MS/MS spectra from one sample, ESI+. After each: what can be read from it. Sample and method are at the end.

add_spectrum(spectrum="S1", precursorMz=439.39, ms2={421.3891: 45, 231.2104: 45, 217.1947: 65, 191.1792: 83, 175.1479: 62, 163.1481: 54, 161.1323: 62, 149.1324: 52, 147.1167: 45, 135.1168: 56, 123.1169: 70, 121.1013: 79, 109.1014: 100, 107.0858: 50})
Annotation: Fragments with one fitting formula: 163.1481 C12H19+, 161.1323 C12H17+, 149.1324 C11H17+, 147.1167 C11H15+, 135.1168 C10H15+, 123.1169 C9H15+, 109.1014 C8H13+, 107.0858 C8H11+. Retention 441 s.

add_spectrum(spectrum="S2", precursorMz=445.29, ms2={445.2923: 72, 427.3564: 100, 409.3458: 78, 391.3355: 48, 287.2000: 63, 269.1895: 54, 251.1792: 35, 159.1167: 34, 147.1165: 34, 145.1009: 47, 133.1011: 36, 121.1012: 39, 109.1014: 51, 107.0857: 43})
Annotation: Fragments with one fitting formula: 159.1167 C12H15+, 147.1165 C11H15+, 145.1009 C11H13+, 133.1011 C10H13+, 109.1014 C8H13+, 107.0857 C8H11+. Retention 432 s.

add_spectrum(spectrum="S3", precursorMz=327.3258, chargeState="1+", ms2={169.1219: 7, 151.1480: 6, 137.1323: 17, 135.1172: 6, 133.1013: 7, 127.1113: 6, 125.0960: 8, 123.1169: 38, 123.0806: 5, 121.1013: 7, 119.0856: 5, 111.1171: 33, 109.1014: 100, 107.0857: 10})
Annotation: Fragments with one fitting formula: 127.1113 C8H15O+, 125.0960 C8H13O+, 123.1169 C9H15+, 123.0806 C8H11O+, 119.0856 C9H11+, 111.1171 C8H15+, 109.1014 C8H13+, 107.0857 C8H11+. Retention 417 s.

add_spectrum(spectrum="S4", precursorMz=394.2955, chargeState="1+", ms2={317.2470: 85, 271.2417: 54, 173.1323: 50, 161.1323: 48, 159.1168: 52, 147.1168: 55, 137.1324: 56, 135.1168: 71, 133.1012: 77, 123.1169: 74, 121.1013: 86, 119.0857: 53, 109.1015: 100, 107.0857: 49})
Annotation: Fragments with one fitting formula: 173.1323 C13H17+, 161.1323 C12H17+, 159.1168 C12H15+, 147.1168 C11H15+, 137.1324 C10H17+, 135.1168 C10H15+, 133.1012 C10H13+, 123.1169 C9H15+, 119.0857 C9H11+, 109.1015 C8H13+, 107.0857 C8H11+. Retention 406 s.

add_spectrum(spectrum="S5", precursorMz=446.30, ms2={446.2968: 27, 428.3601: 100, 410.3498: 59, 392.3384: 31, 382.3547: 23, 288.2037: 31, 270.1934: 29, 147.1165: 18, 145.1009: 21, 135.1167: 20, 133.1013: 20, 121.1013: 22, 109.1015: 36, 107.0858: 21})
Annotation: Fragments with one fitting formula: 147.1165 C11H15+, 145.1009 C11H13+, 135.1167 C10H15+, 133.1013 C10H13+, 109.1015 C8H13+, 107.0858 C8H11+. Retention 433 s.

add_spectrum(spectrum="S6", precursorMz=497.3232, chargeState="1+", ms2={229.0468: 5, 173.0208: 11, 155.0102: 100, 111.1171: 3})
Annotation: No annotation. Retention 415 s.

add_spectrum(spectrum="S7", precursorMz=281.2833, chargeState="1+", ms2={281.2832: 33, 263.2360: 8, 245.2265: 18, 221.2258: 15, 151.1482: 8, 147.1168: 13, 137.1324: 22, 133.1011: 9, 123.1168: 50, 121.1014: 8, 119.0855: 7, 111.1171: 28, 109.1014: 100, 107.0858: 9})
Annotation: Fragments with one fitting formula: 151.1482 C11H19+, 137.1324 C10H17+, 123.1168 C9H15+, 111.1171 C8H15+, 109.1014 C8H13+. Retention 413 s.

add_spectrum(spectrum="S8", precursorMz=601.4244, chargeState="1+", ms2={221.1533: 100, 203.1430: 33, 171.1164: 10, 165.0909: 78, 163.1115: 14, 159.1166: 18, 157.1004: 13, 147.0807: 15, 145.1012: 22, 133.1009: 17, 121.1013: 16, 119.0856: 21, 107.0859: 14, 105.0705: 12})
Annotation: Fragments with one fitting formula: 171.1164 C13H15+, 163.1115 C11H15O+, 159.1166 C12H15+, 145.1012 C11H13+, 133.1009 C10H13+, 119.0856 C9H11+, 107.0859 C8H11+. Retention 434 s.

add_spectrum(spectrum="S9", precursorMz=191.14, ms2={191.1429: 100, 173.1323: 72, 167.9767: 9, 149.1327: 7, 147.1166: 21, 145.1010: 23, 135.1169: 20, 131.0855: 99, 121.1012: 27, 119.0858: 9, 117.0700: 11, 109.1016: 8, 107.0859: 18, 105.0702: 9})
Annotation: Fragments with one fitting formula: 149.1327 C11H17+, 147.1166 C11H15+, 145.1010 C11H13+, 135.1169 C10H15+, 131.0855 C10H11+, 119.0858 C9H11+, 117.0700 C9H9+, 109.1016 C8H13+. Retention 404 s.

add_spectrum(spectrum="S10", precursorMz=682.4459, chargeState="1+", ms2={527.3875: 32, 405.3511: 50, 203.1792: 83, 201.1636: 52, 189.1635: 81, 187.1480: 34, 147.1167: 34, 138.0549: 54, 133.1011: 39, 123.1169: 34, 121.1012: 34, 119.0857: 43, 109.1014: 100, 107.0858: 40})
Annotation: Fragments with one fitting formula: 147.1167 C11H15+, 138.0549 C7H8NO2+, 133.1011 C10H13+, 123.1169 C9H15+, 119.0857 C9H11+, 109.1014 C8H13+, 107.0858 C8H11+. Retention 446 s.

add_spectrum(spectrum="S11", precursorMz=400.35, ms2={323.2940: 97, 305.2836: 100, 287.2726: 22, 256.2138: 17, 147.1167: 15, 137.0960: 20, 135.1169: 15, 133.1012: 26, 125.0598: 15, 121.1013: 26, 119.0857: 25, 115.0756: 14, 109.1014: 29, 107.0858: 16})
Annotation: Ion formula probably C24H47O4+. What was isolated is the M+1 isotope of that ion. Estimated probability 0.52. Retention 424 s.

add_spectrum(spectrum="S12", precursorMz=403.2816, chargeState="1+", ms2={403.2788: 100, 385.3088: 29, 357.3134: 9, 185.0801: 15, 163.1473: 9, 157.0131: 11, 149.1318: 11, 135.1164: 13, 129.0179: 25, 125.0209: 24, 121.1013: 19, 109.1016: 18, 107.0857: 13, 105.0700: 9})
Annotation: Fragments with one fitting formula: 157.0131 C6H5O5+, 135.1164 C10H15+, 109.1016 C8H13+, 107.0857 C8H11+, 105.0700 C8H9+. Retention 417 s.

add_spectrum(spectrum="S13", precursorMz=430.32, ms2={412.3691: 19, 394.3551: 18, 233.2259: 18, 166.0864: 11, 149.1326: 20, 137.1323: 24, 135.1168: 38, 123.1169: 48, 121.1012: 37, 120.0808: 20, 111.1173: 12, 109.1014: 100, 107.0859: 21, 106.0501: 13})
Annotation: Fragments with one fitting formula: 166.0864 C9H12NO2+, 149.1326 C11H17+, 137.1323 C10H17+, 135.1168 C10H15+, 123.1169 C9H15+, 120.0808 C8H10N+, 111.1173 C8H15+, 109.1014 C8H13+, 107.0859 C8H11+, 106.0501 C3H8NO3+. Commonly read as 120.0808 (phenylalanine immonium), though other structures fit. Retention 418 s.

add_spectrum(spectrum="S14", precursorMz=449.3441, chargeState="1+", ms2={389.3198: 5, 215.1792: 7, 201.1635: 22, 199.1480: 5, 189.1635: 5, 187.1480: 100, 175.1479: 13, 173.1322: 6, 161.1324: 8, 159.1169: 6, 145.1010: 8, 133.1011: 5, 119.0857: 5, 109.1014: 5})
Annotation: Fragments with one fitting formula: 173.1322 C13H17+, 161.1324 C12H17+, 159.1169 C12H15+, 145.1010 C11H13+, 109.1014 C8H13+. Retention 430 s.

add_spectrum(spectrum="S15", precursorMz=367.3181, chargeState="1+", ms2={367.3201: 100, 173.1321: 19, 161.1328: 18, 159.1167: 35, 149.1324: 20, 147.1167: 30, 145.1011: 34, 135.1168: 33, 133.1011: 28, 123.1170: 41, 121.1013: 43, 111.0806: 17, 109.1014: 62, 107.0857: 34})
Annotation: Fragments with one fitting formula: 161.1328 C12H17+, 159.1167 C12H15+, 149.1324 C11H17+, 147.1167 C11H15+, 145.1011 C11H13+, 135.1168 C10H15+, 133.1011 C10H13+, 123.1170 C9H15+, 111.0806 C7H11O+, 109.1014 C8H13+, 107.0857 C8H11+. Retention 416 s.

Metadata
Organisms in the study include: Homo sapiens, Felis catus
Mass spectrometer: qExactive
Extract: 70% methanol swab extract
Method: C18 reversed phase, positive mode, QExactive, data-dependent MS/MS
Title: Fermentation Festival Samples GNPS
MassIVE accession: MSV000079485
